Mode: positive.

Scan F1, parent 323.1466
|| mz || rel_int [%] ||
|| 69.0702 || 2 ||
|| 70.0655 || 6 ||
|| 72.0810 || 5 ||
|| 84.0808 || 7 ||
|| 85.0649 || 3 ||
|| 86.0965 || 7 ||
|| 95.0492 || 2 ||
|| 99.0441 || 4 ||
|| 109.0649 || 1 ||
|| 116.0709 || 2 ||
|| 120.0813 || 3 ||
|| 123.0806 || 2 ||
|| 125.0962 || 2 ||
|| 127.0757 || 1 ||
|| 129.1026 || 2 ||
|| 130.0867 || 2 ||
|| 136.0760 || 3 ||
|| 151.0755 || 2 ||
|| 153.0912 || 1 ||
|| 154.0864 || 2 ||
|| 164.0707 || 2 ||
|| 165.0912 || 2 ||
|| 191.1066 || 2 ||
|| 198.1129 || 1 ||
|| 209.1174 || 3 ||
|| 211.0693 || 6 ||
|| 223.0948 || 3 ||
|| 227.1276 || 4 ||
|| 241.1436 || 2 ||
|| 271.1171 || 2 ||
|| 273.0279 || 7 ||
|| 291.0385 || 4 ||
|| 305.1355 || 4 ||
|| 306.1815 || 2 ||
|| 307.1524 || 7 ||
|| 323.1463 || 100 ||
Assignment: Losses from the precursor: H2O to 305.1355. Ion formula probably C13H19N6O4+. This scan alone may not settle the call. Retention time: 2.3 min.
Structure candidates for C13H18N6O4 [M+H]+, most likely first: CCN(CC)CCNc1n[n+]([O-])c2cc([N+](=O)[O-])ccc2[n+]1[O-] 0.27 | other 0.73

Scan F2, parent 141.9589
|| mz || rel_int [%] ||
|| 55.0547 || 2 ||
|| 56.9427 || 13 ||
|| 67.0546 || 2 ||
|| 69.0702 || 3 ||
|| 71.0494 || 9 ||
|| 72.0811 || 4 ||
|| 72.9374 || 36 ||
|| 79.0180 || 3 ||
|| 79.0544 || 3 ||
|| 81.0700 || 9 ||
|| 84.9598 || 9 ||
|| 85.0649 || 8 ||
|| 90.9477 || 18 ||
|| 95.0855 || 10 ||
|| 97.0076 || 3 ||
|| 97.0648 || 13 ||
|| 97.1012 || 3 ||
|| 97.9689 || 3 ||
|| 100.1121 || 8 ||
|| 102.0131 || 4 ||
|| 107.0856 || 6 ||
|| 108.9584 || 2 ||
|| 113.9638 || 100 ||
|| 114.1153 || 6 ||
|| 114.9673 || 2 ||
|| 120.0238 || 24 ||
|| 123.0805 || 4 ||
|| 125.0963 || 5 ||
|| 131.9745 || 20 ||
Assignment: Likely inorganic or metal-containing ion. Retention time: 2.3 min.

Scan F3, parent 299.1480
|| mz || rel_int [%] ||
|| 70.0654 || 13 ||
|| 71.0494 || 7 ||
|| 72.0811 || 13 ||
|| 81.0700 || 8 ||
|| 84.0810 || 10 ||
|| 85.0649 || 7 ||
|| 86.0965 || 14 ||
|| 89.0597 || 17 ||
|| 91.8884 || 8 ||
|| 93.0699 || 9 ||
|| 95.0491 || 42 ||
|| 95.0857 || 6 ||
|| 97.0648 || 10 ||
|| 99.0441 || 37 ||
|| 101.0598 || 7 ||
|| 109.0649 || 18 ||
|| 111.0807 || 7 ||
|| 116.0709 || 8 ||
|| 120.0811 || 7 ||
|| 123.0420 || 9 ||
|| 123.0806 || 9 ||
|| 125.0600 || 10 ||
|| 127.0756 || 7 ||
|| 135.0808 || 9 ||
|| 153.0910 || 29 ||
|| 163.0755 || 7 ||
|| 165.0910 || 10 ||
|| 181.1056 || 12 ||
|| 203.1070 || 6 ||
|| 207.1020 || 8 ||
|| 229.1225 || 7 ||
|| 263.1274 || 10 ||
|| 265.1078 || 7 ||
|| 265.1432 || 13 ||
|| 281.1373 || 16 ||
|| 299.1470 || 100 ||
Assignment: Losses from the precursor: H2O to 281.1373, 2 H2O to 263.1274. Fragment formulas: 99.0441 C5H7O2+, 95.0491 C6H7O+. Ion formula probably C14H20N4NaO2+. Retention time: 2.3 min.

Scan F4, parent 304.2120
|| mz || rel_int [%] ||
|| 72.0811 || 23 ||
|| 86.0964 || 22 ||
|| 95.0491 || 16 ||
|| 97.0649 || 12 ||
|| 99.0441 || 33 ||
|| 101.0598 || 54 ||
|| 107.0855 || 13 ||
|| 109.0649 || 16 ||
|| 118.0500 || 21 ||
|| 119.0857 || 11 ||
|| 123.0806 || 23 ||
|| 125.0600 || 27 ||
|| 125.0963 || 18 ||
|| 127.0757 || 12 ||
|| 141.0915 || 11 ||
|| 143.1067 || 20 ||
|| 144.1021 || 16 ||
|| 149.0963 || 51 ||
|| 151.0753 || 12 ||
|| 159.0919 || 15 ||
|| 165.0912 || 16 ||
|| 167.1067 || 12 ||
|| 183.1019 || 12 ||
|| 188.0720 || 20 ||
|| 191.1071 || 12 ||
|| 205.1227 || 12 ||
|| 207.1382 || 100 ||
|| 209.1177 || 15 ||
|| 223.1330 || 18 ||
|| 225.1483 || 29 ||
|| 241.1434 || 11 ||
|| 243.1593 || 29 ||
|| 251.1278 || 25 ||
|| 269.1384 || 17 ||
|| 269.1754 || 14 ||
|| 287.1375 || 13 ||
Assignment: Losses from the precursor: H2O + NH3 to 269.1754. Ion formula probably C15H30NO5+. This scan alone may not settle the call. Retention time: 2.3 min.

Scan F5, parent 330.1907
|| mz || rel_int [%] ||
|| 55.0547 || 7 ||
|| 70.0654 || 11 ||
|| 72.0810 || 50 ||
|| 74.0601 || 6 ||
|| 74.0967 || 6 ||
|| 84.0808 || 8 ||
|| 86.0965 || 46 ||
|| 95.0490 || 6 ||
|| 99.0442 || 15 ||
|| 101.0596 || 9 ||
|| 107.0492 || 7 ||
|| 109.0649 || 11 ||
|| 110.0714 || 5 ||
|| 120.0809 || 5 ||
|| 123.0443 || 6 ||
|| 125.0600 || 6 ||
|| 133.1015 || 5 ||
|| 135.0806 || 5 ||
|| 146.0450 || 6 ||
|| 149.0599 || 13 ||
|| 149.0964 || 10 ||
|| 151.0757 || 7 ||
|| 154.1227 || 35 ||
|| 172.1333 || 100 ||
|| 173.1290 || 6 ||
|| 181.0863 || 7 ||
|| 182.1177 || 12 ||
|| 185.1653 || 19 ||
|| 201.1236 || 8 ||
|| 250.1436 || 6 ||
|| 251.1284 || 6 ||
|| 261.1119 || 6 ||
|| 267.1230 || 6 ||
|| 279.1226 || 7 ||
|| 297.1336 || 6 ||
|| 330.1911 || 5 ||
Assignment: Low-mass fragments fit 172.1333 C9H18NO2+, 154.1227 C9H16NO+, 99.0442 C5H7O2+, 86.0965 C5H12N+, 72.0810 C4H10N+. Commonly read as 86.0965 (leucine or isoleucine immonium), though other structures fit. Ranked ion formulas (unconfirmed): C16H28NO6+ 0.45. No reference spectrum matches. Retention time: 2.3 min.

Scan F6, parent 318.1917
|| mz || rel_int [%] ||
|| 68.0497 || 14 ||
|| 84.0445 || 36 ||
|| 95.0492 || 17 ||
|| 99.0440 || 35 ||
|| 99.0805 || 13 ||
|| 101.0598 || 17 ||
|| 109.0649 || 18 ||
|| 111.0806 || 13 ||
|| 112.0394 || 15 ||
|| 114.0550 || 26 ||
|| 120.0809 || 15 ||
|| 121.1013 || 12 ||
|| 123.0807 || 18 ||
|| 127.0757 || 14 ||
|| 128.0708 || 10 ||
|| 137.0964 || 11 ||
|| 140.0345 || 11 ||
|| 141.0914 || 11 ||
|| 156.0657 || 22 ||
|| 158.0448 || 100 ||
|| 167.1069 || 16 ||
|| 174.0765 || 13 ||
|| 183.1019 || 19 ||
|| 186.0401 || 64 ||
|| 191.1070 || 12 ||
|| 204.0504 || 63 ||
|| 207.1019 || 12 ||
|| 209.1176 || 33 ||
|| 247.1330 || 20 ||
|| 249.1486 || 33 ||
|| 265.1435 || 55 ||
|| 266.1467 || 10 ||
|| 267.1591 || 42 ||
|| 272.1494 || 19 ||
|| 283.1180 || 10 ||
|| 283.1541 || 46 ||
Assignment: Losses from the precursor: H2O + NH3 to 283.1541, C2H6O to 272.1494. Fragment formulas: 283.1541 C15H23O5+, 265.1435 C15H21O4+, 209.1176 C12H17O3+, 204.0504 C7H10NO6+, 158.0448 C6H8NO4+, 99.0440 C5H7O2+. Ion formula probably C15H28NO6+. Retention time: 2.4 min.

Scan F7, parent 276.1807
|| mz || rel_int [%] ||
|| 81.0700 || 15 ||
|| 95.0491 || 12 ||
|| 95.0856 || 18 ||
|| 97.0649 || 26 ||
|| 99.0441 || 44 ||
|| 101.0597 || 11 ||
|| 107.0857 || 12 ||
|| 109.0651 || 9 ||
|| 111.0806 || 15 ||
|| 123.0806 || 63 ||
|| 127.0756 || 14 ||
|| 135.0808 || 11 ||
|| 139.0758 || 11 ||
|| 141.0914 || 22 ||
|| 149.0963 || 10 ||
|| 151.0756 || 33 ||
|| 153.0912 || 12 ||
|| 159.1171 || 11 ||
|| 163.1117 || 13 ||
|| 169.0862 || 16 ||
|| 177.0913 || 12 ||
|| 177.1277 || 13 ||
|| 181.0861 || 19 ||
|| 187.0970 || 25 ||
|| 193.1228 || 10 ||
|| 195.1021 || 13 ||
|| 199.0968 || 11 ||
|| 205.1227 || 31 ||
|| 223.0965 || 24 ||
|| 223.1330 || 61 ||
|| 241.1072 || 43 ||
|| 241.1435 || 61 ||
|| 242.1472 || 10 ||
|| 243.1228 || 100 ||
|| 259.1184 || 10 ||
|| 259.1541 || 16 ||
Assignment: Losses from the precursor: NH3 to 259.1541, H2O + NH3 to 241.1435. Main product ions: 223.1330 C13H19O3+, 123.0806 C8H11O+. Likely formula C13H22O5 ([M+NH4]+, ion C13H26NO5+). Retention time: 2.5 min.

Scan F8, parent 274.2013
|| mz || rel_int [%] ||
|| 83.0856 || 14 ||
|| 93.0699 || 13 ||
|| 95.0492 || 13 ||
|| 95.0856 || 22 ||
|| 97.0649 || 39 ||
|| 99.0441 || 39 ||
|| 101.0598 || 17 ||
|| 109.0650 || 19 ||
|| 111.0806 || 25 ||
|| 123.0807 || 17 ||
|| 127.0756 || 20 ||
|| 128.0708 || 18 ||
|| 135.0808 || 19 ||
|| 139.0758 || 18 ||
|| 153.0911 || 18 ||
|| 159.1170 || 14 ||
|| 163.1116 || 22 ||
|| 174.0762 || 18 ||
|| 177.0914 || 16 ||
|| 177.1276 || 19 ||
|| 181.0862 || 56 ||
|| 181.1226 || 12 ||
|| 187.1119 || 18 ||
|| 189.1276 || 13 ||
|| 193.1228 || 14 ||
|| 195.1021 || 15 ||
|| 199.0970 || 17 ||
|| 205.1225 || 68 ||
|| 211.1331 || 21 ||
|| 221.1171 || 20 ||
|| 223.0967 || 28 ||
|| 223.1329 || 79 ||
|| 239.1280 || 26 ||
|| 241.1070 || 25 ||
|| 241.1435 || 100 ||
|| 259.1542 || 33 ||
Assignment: Ion formula probably C14H28NO4+. This scan alone may not settle the call. Much of the strong signal is not assigned to this ion. Retention time: 2.5 min.

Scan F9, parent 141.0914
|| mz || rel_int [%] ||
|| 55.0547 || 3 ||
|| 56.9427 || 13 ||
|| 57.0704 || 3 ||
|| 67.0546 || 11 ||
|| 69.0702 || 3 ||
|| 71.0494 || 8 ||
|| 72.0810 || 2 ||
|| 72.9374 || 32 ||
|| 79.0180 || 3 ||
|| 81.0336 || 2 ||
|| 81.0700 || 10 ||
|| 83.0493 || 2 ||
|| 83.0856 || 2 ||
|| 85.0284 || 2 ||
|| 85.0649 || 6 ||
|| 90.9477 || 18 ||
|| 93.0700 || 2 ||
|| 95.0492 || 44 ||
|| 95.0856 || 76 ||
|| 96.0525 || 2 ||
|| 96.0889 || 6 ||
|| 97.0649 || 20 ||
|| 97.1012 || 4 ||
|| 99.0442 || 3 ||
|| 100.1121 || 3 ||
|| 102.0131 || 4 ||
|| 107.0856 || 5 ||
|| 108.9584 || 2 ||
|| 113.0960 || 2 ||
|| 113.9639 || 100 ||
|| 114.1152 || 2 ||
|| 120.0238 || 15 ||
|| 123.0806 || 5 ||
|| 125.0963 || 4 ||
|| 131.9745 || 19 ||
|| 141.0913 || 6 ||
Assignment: Losses from the precursor: CH2O2 to 95.0856, C2H6O to 95.0492. Peaks explained: 97.0649 C6H9O+, 95.0856 C7H11+, 95.0492 C6H7O+, 67.0546 C5H7+. Ion formula C8H13O2+; adduct and structure open. Much of the strong signal is not assigned to this ion. Retention time: 2.5 min.

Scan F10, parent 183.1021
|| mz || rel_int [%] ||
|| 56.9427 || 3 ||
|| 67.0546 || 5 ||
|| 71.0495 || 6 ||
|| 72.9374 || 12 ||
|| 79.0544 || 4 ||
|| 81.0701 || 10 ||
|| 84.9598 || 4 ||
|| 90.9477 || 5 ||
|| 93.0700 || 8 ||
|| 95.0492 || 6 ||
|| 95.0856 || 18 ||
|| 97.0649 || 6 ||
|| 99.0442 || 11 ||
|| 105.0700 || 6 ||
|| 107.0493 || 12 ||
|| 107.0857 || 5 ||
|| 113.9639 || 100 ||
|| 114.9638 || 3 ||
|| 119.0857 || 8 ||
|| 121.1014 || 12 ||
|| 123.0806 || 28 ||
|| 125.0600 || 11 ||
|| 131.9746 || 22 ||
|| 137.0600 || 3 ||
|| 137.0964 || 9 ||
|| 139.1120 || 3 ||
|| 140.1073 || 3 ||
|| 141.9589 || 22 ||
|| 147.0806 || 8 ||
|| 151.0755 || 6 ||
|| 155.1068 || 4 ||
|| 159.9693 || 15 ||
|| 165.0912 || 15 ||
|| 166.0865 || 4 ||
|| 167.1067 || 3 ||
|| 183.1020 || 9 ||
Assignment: Losses from the precursor: H2O to 165.0912, C2H4O2 to 123.0806. Assigned ions: 165.0912 C10H13O2+, 123.0806 C8H11O+, 107.0493 C7H7O+, 95.0856 C7H11+. Ion formula probably C10H15O3+. Possibly formed in the source. Much of the strong signal is not assigned to this ion. Retention time: 2.6 min.

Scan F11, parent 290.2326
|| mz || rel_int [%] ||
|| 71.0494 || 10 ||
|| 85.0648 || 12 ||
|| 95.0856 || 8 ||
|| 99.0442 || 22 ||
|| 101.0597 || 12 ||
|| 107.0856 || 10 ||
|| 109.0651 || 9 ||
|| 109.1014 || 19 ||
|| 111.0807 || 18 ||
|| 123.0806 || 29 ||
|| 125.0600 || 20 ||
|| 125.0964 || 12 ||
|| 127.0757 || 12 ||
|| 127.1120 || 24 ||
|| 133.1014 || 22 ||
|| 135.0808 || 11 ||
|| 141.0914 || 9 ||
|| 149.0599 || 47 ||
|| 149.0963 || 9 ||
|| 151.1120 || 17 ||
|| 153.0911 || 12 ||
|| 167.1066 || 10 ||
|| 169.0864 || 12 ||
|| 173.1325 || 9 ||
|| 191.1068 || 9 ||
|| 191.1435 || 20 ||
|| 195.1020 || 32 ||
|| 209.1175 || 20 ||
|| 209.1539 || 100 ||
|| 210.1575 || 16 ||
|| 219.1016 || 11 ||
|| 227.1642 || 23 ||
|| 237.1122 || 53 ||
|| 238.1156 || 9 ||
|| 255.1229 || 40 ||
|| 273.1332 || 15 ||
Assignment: Assigned ions: 209.1539 C13H21O2+, 123.0806 C8H11O+. Ion formula probably C15H32NO4+. Retention time: 2.6 min.

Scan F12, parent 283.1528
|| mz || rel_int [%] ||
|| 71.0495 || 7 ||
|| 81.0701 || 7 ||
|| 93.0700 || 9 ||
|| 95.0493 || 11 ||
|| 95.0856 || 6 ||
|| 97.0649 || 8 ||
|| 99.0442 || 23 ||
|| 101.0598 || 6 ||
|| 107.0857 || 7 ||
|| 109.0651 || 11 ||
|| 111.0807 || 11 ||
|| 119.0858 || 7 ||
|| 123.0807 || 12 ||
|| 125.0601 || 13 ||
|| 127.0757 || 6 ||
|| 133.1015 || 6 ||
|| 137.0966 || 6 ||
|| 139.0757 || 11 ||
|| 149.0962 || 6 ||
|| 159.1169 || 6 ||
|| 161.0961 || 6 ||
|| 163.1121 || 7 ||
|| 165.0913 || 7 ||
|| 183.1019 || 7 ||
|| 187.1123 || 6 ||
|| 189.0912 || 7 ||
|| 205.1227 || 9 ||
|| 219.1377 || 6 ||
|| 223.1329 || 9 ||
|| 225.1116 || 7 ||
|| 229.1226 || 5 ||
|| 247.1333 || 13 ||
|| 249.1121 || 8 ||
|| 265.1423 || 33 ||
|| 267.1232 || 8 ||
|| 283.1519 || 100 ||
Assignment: Losses from the precursor: H2O to 265.1423, C2H4O2 to 223.1329, CH2O2 + H2O to 219.1377. Low-mass fragments fit 139.0757 C8H11O2+, 125.0601 C7H9O2+, 123.0807 C8H11O+, 99.0442 C5H7O2+, 95.0493 C6H7O+. No confident formula. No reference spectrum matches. Retention time: 2.6 min.

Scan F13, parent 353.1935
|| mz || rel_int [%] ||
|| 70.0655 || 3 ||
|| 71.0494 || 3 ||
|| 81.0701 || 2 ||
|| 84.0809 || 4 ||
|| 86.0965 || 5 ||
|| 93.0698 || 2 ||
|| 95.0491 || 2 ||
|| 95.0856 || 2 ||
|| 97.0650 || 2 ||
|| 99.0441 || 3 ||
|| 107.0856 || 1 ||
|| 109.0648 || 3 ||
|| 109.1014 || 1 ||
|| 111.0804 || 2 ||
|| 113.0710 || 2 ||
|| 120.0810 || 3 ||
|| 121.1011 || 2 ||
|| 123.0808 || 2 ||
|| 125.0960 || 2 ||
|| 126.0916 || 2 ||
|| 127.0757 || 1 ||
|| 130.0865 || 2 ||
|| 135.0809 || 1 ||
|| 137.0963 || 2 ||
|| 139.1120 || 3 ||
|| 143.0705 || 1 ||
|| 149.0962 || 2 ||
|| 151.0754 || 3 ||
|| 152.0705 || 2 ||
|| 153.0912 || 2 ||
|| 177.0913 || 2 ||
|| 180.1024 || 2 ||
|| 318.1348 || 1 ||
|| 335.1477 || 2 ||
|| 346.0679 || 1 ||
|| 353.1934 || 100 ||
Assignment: Low-mass fragments fit 109.0648 C7H9O+, 86.0965 C5H12N+, 84.0809 C5H10N+, 71.0494 C4H7O+, 70.0655 C4H8N+. Commonly read as 86.0965 (leucine or isoleucine immonium), 84.0809 (lysine or pipecolate immonium), 70.0655 (proline immonium), though other structures fit. Ranked ion formulas (unconfirmed): C15H25N6O4+ 0.35. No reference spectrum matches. Retention time: 2.6 min.

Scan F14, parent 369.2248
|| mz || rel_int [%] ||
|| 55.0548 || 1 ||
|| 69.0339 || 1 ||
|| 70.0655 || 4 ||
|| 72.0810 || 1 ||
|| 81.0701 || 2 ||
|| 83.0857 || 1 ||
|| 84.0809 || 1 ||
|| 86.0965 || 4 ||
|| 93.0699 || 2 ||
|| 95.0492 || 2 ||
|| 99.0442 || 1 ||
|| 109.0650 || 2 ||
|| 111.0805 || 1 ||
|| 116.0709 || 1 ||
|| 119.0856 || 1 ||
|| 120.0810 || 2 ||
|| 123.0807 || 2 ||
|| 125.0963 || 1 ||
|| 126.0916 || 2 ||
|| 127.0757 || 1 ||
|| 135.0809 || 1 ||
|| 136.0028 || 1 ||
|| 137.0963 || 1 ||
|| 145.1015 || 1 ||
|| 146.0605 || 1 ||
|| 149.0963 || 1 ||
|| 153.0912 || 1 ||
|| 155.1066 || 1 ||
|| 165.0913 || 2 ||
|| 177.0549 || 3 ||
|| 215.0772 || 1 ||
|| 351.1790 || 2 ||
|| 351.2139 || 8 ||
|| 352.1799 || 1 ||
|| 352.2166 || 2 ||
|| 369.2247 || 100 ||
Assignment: Losses from the precursor: H2O to 351.2139. Low-mass fragments fit 123.0807 C8H11O+, 120.0810 C8H10N+, 109.0650 C7H9O+, 86.0965 C5H12N+, 70.0655 C4H8N+. Commonly read as 120.0810 (phenylalanine immonium), 86.0965 (leucine or isoleucine immonium), 70.0655 (proline immonium), though other structures fit. No confident formula. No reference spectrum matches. Retention time: 2.6 min.

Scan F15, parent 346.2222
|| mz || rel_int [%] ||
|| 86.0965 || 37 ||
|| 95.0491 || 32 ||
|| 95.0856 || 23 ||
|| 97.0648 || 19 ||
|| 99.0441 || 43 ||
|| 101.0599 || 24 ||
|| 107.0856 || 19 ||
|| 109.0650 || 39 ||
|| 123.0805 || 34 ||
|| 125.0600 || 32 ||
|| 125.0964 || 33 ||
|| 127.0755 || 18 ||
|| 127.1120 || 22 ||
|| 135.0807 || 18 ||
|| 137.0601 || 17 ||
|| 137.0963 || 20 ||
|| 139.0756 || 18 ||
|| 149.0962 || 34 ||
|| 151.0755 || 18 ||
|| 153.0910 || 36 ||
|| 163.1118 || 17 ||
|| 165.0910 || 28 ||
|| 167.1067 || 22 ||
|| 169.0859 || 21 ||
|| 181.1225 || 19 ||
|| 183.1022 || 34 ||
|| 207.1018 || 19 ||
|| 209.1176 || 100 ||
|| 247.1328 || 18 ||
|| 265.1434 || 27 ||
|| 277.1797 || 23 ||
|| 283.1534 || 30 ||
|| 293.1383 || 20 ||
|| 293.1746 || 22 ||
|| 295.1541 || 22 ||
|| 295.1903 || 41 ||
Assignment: Fragment formulas: 183.1022 C10H15O3+, 153.0910 C9H13O2+, 109.0650 C7H9O+, 99.0441 C5H7O2+. Ion formula probably C17H32NO6+. Retention time: 2.7 min.

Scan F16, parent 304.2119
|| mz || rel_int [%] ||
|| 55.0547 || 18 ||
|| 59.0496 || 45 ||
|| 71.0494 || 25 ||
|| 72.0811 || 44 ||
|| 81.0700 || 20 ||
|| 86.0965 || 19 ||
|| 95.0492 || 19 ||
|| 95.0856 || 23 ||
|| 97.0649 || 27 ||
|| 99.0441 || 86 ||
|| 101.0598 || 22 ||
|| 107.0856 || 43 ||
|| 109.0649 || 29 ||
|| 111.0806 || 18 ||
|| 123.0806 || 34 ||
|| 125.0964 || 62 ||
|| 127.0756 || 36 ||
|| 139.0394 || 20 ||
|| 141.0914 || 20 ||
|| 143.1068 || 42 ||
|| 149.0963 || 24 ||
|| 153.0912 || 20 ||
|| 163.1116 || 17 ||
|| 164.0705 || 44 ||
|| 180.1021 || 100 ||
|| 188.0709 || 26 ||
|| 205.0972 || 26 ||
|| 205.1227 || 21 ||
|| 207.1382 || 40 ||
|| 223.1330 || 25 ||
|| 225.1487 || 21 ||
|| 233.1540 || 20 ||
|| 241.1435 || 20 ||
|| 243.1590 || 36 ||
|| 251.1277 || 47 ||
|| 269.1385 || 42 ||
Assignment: Ion formula probably C15H30NO5+. This scan alone may not settle the call. Retention time: 2.7 min.

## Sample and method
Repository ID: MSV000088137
